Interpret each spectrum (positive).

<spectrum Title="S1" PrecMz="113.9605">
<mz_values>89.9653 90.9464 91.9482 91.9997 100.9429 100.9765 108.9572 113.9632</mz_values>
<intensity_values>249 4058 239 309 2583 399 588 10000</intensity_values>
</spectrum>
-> Reads as inorganic or metal-containing ion. Estimated probability 0.80. tR 261 s.

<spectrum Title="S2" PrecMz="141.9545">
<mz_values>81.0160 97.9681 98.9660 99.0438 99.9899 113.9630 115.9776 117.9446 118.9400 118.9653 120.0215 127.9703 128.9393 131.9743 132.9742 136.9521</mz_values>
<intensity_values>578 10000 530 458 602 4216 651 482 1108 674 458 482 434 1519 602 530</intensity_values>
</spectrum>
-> Reads as inorganic or metal-containing ion. Estimated probability 0.80. tR 109 s.

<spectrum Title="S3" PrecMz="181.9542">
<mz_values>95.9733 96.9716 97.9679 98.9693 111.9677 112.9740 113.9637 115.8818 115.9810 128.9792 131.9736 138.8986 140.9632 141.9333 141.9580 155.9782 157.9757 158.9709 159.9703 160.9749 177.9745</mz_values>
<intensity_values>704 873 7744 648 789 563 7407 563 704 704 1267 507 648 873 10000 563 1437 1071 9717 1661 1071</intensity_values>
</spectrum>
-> Reads as inorganic or metal-containing ion. Estimated probability 0.80. tR 43 s.

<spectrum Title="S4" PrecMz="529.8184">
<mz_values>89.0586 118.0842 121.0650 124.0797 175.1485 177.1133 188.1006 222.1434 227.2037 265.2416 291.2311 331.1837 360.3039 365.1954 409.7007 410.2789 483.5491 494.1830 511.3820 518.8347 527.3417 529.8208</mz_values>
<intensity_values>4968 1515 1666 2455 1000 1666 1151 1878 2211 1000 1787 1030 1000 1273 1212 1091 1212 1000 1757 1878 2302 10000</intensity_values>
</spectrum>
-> Fragments with one fitting formula: 121.0650 C8H9O+, 89.0586 C4H9O2+. Often a marker: 89.0586 (polyethylene glycol unit); isomers are possible. Formula: undetermined. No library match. tR 378 s.

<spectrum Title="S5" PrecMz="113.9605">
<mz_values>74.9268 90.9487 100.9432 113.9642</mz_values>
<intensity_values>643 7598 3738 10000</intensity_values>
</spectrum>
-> Reads as inorganic or metal-containing ion. Estimated probability 0.80. tR 181 s.

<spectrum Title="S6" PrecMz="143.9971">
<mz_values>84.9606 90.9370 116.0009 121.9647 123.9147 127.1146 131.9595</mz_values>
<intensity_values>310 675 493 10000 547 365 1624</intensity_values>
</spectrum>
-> Reads as inorganic or metal-containing ion. Estimated probability 0.80. tR 264 s.

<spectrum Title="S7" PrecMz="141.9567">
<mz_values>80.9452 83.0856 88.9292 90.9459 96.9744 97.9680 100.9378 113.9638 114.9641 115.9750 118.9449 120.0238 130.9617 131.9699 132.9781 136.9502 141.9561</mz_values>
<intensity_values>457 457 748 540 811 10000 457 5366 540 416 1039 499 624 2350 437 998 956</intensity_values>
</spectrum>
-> Reads as inorganic or metal-containing ion. Estimated probability 0.80. tR 113 s.

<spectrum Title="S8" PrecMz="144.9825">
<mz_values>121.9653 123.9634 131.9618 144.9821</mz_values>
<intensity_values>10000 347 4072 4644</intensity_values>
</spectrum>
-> Reads as inorganic or metal-containing ion. Estimated probability 0.80. tR 360 s.

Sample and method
Organism or sample type: Homo sapiens
Mass spectrometer: maXis impact HD
Material: stool (fecal swab)
Method: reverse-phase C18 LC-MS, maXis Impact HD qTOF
Extract: 90% ethanol-water
Project: American Gut Phase 1 - Metabolomics
Repository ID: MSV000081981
